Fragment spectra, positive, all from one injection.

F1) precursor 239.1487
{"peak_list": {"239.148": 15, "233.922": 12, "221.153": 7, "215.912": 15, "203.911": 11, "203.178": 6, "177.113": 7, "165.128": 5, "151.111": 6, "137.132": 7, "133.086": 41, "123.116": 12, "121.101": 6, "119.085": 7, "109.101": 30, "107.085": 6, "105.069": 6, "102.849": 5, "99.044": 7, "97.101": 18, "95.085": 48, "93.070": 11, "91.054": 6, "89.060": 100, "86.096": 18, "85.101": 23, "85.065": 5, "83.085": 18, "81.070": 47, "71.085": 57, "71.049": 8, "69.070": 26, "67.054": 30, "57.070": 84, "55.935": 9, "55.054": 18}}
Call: Low-mass fragments fit 133.086 C6H13O3+, 89.060 C4H9O2+, 86.096 C5H12N+, 85.101 C6H13+, 71.085 C5H11+, 57.070 C4H9+. Retention 81 s.

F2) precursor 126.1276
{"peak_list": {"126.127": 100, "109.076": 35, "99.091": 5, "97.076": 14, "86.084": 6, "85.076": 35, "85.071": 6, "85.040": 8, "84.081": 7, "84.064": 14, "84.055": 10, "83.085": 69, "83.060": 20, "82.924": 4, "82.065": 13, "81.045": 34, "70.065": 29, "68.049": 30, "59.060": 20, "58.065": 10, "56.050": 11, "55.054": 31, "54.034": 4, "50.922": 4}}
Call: Ion C8H16N+, likely [M+H]+ of C8H15N; structure open. Retention 532 s.
Fragment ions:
54.034 C3H4N+ (loss of C5H12)
55.054 C4H7+ (loss of C4H9N)
56.050 C3H6N+ (loss of C5H10)
58.065 C3H8N+ (loss of C5H8)
68.049 C4H6N+ (loss of C4H10)
70.065 C4H8N+ (loss of C4H8)
82.065 C5H8N+ (loss of C3H8)
83.085 C6H11+ (loss of C2H5N)
84.081 C5H10N+ (loss of C3H6)
126.127 precursor

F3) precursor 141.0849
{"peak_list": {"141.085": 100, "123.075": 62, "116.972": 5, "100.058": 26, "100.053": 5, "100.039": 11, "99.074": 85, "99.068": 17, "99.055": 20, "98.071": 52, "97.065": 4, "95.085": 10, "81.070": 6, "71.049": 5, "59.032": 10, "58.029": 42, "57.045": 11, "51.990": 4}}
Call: The ion is C6H10N3O+. What was isolated is the M+1 isotope of that ion. Retention 533 s.

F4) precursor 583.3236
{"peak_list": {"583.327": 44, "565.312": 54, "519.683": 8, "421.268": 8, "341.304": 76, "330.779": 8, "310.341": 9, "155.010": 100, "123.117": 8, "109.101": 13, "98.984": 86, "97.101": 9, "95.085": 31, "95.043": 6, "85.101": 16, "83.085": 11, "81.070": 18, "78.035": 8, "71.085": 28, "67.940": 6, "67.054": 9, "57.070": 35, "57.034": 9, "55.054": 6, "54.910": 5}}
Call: Probably LPI 18:0, C27H53O12P, as [M+H-H2O]+. Retention 403 s.
Fragment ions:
55.054 C4H7+
57.034 C3H5O+
57.070 C4H9+
67.054 C5H7+
71.085 C5H11+
81.070 C6H9+
83.085 C6H11+
85.101 C6H13+
95.085 C7H11+
97.101 C7H13+
98.984 H4O4P+
109.101 C8H13+
123.117 C9H15+
155.010 C3H8O5P+
341.304 C21H41O3+
565.312 C27H50O10P+ (loss of H2O)
583.327 precursor

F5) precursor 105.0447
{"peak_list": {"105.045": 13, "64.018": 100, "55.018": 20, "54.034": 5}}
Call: Ion formula probably C6H5N2+. Another ion of the same compound would help confirm this. Retention 577 s.
Fragment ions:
64.018 C4H2N+ (loss of C2H3N)
105.045 precursor

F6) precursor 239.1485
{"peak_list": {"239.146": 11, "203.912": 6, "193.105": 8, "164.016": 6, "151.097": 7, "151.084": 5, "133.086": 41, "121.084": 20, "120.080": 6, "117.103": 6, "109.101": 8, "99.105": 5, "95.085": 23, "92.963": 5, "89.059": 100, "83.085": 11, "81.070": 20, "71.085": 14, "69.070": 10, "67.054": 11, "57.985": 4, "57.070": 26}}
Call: Likely pentaethylene glycol, OCCOCCOCCOCCOCCO (C10H22O6, [M+H]+). Class: Organooxygen compounds. Retention 262 s.
Fragment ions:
57.070 C4H9+
67.054 C5H7+
69.070 C5H9+
71.085 C5H11+
81.070 C6H9+
83.085 C6H11+
89.059 C4H9O2+
95.085 C7H11+
109.101 C8H13+
133.086 C6H13O3+
151.097 C6H15O4+ (loss of C4H8O2)
239.146 precursor
Structure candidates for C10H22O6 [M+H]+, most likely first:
0.82 pentaethylene glycol, OCCOCCOCCOCCOCCO
0.18 none of these

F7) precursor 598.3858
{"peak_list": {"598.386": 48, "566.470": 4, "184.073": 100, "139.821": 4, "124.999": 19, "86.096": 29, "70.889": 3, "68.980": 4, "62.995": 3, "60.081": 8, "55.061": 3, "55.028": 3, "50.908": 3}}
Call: Ion formula probably C32H57NO7P+. Class: Glycerophospholipids. Retention 469 s.
Fragment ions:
60.081 C3H10N+
86.096 C5H12N+
124.999 C2H6O4P+
184.073 C5H15NO4P+
598.386 precursor

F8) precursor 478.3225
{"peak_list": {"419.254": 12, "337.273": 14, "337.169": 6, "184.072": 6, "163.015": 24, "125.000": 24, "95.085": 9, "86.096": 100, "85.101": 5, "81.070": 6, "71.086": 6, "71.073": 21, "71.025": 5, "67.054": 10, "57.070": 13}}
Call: Low-mass fragments fit 95.085 C7H11+, 86.096 C5H12N+, 85.101 C6H13+, 81.070 C6H9+, 71.086 C5H11+, 67.054 C5H7+, 57.070 C4H9+. Retention 454 s.

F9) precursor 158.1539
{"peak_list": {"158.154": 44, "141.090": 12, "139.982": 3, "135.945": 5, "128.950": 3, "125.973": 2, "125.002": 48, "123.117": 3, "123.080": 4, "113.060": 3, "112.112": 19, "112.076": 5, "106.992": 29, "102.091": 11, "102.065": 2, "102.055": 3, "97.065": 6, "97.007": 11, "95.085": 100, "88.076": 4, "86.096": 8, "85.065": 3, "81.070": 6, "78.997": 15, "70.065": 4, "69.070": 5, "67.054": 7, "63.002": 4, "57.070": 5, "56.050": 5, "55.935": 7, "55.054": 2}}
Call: Ion C9H20NO+, likely [M+H]+ of C9H19NO; structure open. Retention 215 s.
Fragment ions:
56.050 C3H6N+
57.070 C4H9+
67.054 C5H7+ (loss of C4H13NO)
69.070 C5H9+ (loss of C4H11NO)
81.070 C6H9+ (loss of C3H11NO)
86.096 C5H12N+ (loss of C4H8O)
95.085 C7H11+ (loss of C2H9NO)
102.091 C5H12NO+ (loss of C4H8)
112.112 C7H14N+ (loss of C2H6O)
158.154 precursor

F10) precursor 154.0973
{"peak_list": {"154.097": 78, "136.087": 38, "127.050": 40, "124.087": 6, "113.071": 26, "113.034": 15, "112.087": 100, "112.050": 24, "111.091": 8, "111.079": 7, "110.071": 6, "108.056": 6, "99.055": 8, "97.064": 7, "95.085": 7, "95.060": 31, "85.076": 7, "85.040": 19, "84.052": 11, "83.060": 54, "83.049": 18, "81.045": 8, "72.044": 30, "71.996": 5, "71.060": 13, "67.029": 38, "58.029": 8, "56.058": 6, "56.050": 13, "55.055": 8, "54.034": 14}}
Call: Ion C7H12N3O+, likely [M+H]+ of C7H11N3O; structure open. Retention 596 s.
Fragment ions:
54.034 C3H4N+
55.055 C4H7+ (loss of C3H5N3O)
56.050 C3H6N+ (loss of C4H6N2O)
58.029 C2H4NO+ (loss of C5H8N2)
67.029 C3H3N2+ (loss of C4H9NO)
71.060 C3H7N2+ (loss of C4H5NO)
72.044 C3H6NO+ (loss of C4H6N2)
81.045 C4H5N2+ (loss of C3H7NO)
83.049 C5H7O+ (loss of C2H5N3)
83.060 C4H7N2+ (loss of C3H5NO)
85.040 C3H5N2O+ (loss of C4H7N)
85.076 C4H9N2+ (loss of C3H3NO)
95.060 C5H7N2+ (loss of C2H5NO)
99.055 C4H7N2O+ (loss of C3H5N)
108.056 C5H6N3+ (loss of C2H6O)
110.071 C5H8N3+ (loss of C2H4O)
111.091 C6H11N2+ (loss of HNCO)
112.050 C4H6N3O+ (loss of C3H6)
112.087 C5H10N3+ (loss of C2H2O)
113.071 C5H9N2O+ (loss of C2H3N)
124.087 C6H10N3+ (loss of CH2O)
136.087 C7H10N3+ (loss of H2O)
154.097 precursor
Structure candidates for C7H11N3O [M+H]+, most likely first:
0.41 N-Acetylhistamine, CC(=O)NCCc1c[nH]cn1
0.59 none of these

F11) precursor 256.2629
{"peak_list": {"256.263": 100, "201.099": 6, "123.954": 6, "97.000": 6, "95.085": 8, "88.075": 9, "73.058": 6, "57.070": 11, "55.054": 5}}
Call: Ion C16H34NO+, likely [M+H]+ of C16H33NO; structure open. Retention 462 s.
Fragment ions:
55.054 C4H7+
57.070 C4H9+
88.075 C4H10NO+
95.085 C7H11+
256.263 precursor
Structure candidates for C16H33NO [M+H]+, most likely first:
0.06 2-methyl-N-(10-methylundecyl)propanamide, CC(C)CCCCCCCCCNC(=O)C(C)C
0.05 Palmitamide, CCCCCCCCCCCCCCCC(N)=O
0.89 none of these

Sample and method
Organism: Mus musculus
Mass spectrometer: Q Exactive
Study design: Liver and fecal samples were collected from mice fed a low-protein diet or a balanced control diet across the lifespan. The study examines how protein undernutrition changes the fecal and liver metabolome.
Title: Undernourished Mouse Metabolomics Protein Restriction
